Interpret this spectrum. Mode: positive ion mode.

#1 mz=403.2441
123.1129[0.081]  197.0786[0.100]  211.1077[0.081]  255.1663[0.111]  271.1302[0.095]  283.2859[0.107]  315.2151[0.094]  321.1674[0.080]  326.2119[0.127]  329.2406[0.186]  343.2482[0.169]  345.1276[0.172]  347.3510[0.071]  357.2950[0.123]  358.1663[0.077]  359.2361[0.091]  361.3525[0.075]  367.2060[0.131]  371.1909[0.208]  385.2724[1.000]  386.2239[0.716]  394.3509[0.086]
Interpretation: Tentative composition C19H35N2O7+. Another ion of the same compound would help confirm this. Much of the strong signal is not assigned to this ion. Elutes at 156 s.

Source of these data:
Organism: Homo sapiens
MS platform: LTQ Orbitrap Velos
Preparation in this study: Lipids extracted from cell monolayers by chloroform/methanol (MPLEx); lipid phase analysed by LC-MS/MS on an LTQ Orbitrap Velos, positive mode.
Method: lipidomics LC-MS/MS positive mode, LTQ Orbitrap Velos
Time: 72 h
Treatment: Ebola virus infection
Material: hepatocarcinoma cell line cells
Extract: chloroform/methanol lipid phase (MPLEx)
Title: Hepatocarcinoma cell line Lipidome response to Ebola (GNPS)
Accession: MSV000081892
